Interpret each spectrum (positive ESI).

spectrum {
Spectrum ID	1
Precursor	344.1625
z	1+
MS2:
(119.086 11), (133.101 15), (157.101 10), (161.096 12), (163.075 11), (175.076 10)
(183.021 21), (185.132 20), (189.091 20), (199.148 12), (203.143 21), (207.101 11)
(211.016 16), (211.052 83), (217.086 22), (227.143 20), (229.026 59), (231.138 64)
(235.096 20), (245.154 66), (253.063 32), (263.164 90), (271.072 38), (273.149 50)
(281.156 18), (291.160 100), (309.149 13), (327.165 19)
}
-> Small ions: 161.096 C11H13O+, 133.101 C10H13+, 119.086 C9H11+. No formula scored well. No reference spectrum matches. tR 550 s.

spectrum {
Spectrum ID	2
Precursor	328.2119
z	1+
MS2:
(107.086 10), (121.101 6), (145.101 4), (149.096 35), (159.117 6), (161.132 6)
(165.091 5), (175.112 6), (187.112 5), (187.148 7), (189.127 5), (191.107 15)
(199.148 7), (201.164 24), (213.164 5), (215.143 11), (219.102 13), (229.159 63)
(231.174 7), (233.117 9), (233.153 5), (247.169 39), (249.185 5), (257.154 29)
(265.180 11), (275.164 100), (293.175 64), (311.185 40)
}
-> C17H30NO5+; most likely C17H26O5 as [M+NH4]+. No structure assigned. tR 540 s.

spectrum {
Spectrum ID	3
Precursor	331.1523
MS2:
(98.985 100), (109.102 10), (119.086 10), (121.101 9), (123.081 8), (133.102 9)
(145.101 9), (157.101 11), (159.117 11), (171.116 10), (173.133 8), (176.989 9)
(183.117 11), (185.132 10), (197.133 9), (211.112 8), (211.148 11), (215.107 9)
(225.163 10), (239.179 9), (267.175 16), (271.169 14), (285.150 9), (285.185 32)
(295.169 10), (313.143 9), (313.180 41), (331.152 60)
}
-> Small ions: 173.133 C13H17+, 159.117 C12H15+, 145.101 C11H13+, 133.102 C10H13+, 123.081 C8H11O+, 121.101 C9H13+, 119.086 C9H11+, 109.102 C8H13+. No formula scored well. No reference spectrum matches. tR 559 s.

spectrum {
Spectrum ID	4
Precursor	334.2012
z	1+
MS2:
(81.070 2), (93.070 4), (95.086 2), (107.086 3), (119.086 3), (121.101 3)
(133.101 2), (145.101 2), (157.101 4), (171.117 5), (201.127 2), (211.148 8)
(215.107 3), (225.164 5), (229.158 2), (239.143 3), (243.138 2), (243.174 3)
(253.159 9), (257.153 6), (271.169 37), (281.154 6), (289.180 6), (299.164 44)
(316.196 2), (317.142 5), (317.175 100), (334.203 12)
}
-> C19H28NO4+; most likely C19H24O4 as [M+NH4]+. No structure assigned. tR 548 s.

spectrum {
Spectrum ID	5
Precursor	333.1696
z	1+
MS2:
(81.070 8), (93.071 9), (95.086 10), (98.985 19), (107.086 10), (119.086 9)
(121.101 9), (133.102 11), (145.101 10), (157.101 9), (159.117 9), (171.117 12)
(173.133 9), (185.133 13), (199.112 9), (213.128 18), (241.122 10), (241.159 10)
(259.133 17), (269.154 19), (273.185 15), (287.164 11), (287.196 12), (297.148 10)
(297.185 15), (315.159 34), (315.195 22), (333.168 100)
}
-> Neutral losses: H2O to 315.159, CH2O2 to 287.164, CH2O2 + H2O to 269.154, C6H10O5 to 171.117. Small ions: 173.133 C13H17+, 171.117 C13H15+, 145.101 C11H13+, 133.102 C10H13+, 121.101 C9H13+, 119.086 C9H11+, 107.086 C8H11+, 95.086 C7H11+, 93.071 C7H9+, 81.070 C6H9+. No formula scored well. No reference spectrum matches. tR 557 s.

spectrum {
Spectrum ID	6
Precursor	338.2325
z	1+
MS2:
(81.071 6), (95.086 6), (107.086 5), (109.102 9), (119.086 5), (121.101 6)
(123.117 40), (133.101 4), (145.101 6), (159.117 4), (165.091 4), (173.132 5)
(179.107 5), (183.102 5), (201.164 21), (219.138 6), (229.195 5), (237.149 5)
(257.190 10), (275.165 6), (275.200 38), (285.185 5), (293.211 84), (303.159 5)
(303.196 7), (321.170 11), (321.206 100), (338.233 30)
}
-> C19H32NO4+; most likely C19H28O4 as [M+NH4]+. No structure assigned. tR 558 s.

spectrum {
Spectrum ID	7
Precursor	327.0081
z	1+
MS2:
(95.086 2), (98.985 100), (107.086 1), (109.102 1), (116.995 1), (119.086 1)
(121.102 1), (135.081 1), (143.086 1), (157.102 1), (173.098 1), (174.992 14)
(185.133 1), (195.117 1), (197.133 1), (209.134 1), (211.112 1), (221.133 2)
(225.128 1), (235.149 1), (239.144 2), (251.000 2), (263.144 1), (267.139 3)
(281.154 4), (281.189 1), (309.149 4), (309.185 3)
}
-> Ion formula probably C9H19Cl3O4P+. tR 559 s.

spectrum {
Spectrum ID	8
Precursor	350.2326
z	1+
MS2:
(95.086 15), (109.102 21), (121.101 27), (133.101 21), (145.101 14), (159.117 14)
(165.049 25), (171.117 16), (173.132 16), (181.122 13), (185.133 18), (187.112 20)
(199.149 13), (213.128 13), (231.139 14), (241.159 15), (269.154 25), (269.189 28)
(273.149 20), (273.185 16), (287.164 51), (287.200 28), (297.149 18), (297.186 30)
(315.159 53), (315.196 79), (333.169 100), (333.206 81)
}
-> C20H32NO4+; most likely C20H28O4 as [M+NH4]+. No structure assigned. tR 549 s.
Fragment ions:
  95.086: C7H11+
  109.102: C8H13+
  121.101: C9H13+
  133.101: C10H13+
  145.101: C11H13+
  159.117: C12H15+
  171.117: C13H15+
  173.132: C13H17+
  181.122: C11H17O2+
  185.133: C14H17+
  187.112: C13H15O+
  199.149: C15H19+
  231.139: C15H19O2+
  241.159: C17H21O+
  269.154: C18H21O2+ (C2H11NO2 lost)
  273.149: C17H21O3+ (C3H11NO lost)
  273.185: C18H25O2+ (C2H7NO2 lost)
  287.164: C18H23O3+ (C2H9NO lost)
  297.186: C20H25O2+ (2 H2O + NH3 lost)
  315.196: C20H27O3+ (H2O + NH3 lost)
  333.206: C20H29O4+ (NH3 lost)

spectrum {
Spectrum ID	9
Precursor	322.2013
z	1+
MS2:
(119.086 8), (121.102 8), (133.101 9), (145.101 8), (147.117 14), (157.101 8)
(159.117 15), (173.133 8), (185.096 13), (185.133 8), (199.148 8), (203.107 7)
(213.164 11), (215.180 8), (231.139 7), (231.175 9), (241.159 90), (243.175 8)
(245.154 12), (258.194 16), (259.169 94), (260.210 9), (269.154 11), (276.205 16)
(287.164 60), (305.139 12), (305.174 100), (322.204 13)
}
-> C18H28NO4+; most likely C18H24O4 as [M+NH4]+. No structure assigned. tR 549 s.
Possible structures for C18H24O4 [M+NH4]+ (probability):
  C=C1CCC(C2CC(=O)OC2=O)C(=O)CCC2C1CC2(C)C: 0.12
  CC(C)=C1C(=O)OC2CCC3C(=C(C)C)C(=O)OC3CCC12: 0.04
  not listed: 0.84
Fragment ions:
  119.086: C9H11+
  121.102: C9H13+
  133.101: C10H13+
  145.101: C11H13+
  147.117: C11H15+
  159.117: C12H15+
  173.133: C13H17+
  185.133: C14H17+
  199.148: C15H19+
  203.107: C13H15O2+
  213.164: C16H21+
  215.180: C16H23+
  231.139: C15H19O2+ (C3H9NO2 lost)
  231.175: C16H23O+ (C2H5NO3 lost)
  241.159: C17H21O+ (CH7NO3 lost)
  243.175: C17H23O+ (CH5NO3 lost)
  245.154: C16H21O2+ (C2H7NO2 lost)
  259.169: C17H23O2+ (CH5NO2 lost)
  269.154: C18H21O2+ (2 H2O + NH3 lost)
  287.164: C18H23O3+ (H2O + NH3 lost)
  322.204: C18H28NO4+ (precursor)

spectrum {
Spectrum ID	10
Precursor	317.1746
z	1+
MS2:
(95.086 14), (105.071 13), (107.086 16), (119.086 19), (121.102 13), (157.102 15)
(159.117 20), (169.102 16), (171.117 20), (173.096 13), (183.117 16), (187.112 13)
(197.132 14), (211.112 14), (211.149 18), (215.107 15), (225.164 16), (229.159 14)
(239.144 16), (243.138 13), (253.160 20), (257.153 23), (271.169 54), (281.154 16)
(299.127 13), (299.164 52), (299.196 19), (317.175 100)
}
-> C19H25O4+; most likely C19H24O4 as [M+H]+. No structure assigned. tR 546 s.
Fragment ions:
  95.086: C7H11+
  105.071: C8H9+
  107.086: C8H11+
  119.086: C9H11+
  121.102: C9H13+
  159.117: C12H15+
  169.102: C13H13+
  171.117: C13H15+
  183.117: C14H15+
  187.112: C13H15O+
  197.132: C15H17+
  211.112: C15H15O+
  211.149: C16H19+
  215.107: C14H15O2+
  225.164: C17H21+ (C2H4O4 lost)
  229.159: C16H21O+ (C3H4O3 lost)
  239.144: C17H19O+ (C2H6O3 lost)
  243.138: C16H19O2+ (C3H6O2 lost)
  253.160: C18H21O+ (CH2O2 + H2O lost)
  271.169: C18H23O2+ (CH2O2 lost)
  281.154: C19H21O2+ (2 H2O lost)
  299.164: C19H23O3+ (H2O lost)
  317.175: C19H25O4+ (precursor)

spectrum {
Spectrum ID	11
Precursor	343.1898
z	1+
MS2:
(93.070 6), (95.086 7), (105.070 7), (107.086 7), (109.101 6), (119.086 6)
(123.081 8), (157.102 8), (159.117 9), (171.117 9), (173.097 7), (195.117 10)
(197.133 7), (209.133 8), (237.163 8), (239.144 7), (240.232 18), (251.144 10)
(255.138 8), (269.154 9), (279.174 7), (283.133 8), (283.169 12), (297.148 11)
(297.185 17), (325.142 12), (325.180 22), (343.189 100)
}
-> Neutral losses: H2O to 325.180, CH2O2 to 297.185, C2H6O to 297.148, C2H4O2 to 283.169. Small ions: 171.117 C13H15+, 159.117 C12H15+, 123.081 C8H11O+, 119.086 C9H11+, 109.101 C8H13+, 107.086 C8H11+, 105.070 C8H9+, 95.086 C7H11+, 93.070 C7H9+. No formula scored well. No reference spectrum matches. tR 558 s.

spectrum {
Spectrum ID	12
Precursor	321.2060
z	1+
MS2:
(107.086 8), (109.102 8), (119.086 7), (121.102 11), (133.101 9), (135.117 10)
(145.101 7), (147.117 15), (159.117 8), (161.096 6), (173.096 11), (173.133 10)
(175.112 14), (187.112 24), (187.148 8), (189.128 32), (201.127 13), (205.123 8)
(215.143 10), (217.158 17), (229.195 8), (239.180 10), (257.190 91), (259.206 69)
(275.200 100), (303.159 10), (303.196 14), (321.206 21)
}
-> C19H29O4+; most likely C19H28O4 as [M+H]+. No structure assigned. tR 550 s.
Fragment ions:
  107.086: C8H11+
  109.102: C8H13+
  119.086: C9H11+
  121.102: C9H13+
  133.101: C10H13+
  135.117: C10H15+
  145.101: C11H13+
  147.117: C11H15+
  159.117: C12H15+
  161.096: C11H13O+
  173.133: C13H17+
  175.112: C12H15O+
  187.112: C13H15O+
  187.148: C14H19+
  189.128: C13H17O+
  201.127: C14H17O+
  205.123: C13H17O2+
  215.143: C15H19O+
  217.158: C15H21O+
  239.180: C18H23+ (CH6O4 lost)
  257.190: C18H25O+ (CH2O2 + H2O lost)
  259.206: C18H27O+ (CH2O3 lost)
  303.196: C19H27O3+ (H2O lost)
  321.206: C19H29O4+ (precursor)

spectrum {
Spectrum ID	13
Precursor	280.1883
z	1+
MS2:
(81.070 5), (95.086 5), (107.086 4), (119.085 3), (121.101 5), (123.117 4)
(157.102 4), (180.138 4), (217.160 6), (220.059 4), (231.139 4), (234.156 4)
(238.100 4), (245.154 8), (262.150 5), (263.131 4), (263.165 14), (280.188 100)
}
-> Composition C14H27NNaO3+; not identified further. This ion alone may not settle the call. tR 548 s.

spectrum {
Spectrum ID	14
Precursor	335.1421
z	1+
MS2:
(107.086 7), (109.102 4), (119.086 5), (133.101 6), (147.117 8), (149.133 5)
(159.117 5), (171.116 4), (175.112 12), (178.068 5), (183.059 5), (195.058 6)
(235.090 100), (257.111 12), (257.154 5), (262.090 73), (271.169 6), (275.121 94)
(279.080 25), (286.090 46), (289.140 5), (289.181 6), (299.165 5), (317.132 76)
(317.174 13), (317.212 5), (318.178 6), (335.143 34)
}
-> Neutral losses: H2O to 317.132, C4H8 to 279.080, C2H4O2 to 275.121. Small ions: 149.133 C11H17+, 147.117 C11H15+, 133.101 C10H13+, 119.086 C9H11+, 107.086 C8H11+. No formula scored well. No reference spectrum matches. tR 551 s.

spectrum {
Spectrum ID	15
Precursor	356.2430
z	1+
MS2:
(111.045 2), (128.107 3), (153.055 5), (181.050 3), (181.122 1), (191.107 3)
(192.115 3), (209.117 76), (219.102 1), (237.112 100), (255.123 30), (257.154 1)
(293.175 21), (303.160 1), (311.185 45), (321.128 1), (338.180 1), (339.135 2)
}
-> C19H34NO5+; most likely C19H30O5 as [M+NH4]+. No structure assigned. tR 553 s.
Fragment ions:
  153.055: C8H9O3+
  209.117: C12H17O3+
  255.123: C13H19O5+
  293.175: C17H25O4+ (C2H9NO lost)
  311.185: C17H27O5+ (C2H7N lost)

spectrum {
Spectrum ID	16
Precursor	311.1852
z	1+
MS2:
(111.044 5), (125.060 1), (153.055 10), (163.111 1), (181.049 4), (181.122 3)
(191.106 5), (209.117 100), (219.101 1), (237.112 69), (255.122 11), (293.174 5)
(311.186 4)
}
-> Ion formula probably C17H27O5+. tR 552 s.
Fragment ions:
  111.044: C6H7O2+
  153.055: C8H9O3+
  181.049: C9H9O4+
  191.106: C12H15O2+
  209.117: C12H17O3+
  311.186: C17H27O5+ (precursor)

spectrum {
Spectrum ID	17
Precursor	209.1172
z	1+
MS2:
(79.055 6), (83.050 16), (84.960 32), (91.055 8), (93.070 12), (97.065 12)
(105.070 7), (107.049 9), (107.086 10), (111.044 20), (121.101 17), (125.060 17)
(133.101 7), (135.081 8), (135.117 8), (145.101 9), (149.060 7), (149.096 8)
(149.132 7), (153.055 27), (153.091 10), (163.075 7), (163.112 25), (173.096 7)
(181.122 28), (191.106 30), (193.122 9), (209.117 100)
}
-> Composition C12H17O3+; not identified further. tR 554 s.
Fragment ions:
  79.055: C6H7+
  83.050: C5H7O+
  91.055: C7H7+
  93.070: C7H9+
  97.065: C6H9O+
  105.070: C8H9+
  107.049: C7H7O+
  107.086: C8H11+
  111.044: C6H7O2+ (C6H10O lost)
  121.101: C9H13+ (C3H4O3 lost)
  125.060: C7H9O2+ (C5H8O lost)
  133.101: C10H13+ (C2H4O3 lost)
  135.081: C9H11O+ (C3H6O2 lost)
  135.117: C10H15+ (C2H2O3 lost)
  145.101: C11H13+ (CH2O2 + H2O lost)
  149.060: C9H9O2+ (C3H8O lost)
  149.096: C10H13O+ (C2H4O2 lost)
  153.055: C8H9O3+ (C4H8 lost)
  153.091: C9H13O2+ (C3H4O lost)
  163.075: C10H11O2+ (C2H6O lost)
  163.112: C11H15O+ (CH2O2 lost)
  181.122: C11H17O2+ (CO lost)
  209.117: C12H17O3+ (precursor)

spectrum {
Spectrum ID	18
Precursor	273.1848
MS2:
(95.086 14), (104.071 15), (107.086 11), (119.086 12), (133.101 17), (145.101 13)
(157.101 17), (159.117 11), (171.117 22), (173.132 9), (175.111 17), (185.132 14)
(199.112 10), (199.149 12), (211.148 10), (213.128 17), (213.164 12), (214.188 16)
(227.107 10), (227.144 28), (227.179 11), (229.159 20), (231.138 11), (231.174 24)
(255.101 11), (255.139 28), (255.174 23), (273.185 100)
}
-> Composition C18H25O2+; not identified further. tR 545 s.
Fragment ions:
  95.086: C7H11+
  107.086: C8H11+
  119.086: C9H11+
  133.101: C10H13+
  145.101: C11H13+
  159.117: C12H15+
  171.117: C13H15+
  173.132: C13H17+
  175.111: C12H15O+ (C6H10O lost)
  185.132: C14H17+ (C4H8O2 lost)
  199.112: C14H15O+ (C4H10O lost)
  199.149: C15H19+ (C3H6O2 lost)
  211.148: C16H19+ (C2H6O2 lost)
  213.128: C15H17O+ (C3H8O lost)
  213.164: C16H21+ (C2H4O2 lost)
  227.144: C16H19O+ (C2H6O lost)
  227.179: C17H23+ (CH2O2 lost)
  229.159: C16H21O+ (C2H4O lost)
  231.174: C16H23O+ (C2H2O lost)
  273.185: C18H25O2+ (precursor)

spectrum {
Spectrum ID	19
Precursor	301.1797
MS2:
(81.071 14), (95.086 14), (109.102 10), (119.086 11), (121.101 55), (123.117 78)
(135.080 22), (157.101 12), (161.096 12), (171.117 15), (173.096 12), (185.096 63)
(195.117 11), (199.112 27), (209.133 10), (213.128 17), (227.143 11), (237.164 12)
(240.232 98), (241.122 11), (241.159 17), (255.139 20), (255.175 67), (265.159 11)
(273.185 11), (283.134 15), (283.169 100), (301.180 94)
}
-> Composition C19H25O3+; not identified further. tR 543 s.
Fragment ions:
  81.071: C6H9+
  95.086: C7H11+
  109.102: C8H13+
  119.086: C9H11+
  121.101: C9H13+
  123.117: C9H15+
  135.080: C9H11O+
  161.096: C11H13O+
  171.117: C13H15+
  185.096: C13H13O+
  195.117: C15H15+
  199.112: C14H15O+
  209.133: C16H17+ (C3H8O3 lost)
  213.128: C15H17O+ (C4H8O2 lost)
  227.143: C16H19O+ (C3H6O2 lost)
  237.164: C18H21+ (CH2O2 + H2O lost)
  241.159: C17H21O+ (C2H4O2 lost)
  255.139: C17H19O2+ (C2H6O lost)
  255.175: C18H23O+ (CH2O2 lost)
  265.159: C19H21O+ (2 H2O lost)
  301.180: C19H25O3+ (precursor)

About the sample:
Source given for the study: environmental samples
Instrument: Q Exactive
Preparation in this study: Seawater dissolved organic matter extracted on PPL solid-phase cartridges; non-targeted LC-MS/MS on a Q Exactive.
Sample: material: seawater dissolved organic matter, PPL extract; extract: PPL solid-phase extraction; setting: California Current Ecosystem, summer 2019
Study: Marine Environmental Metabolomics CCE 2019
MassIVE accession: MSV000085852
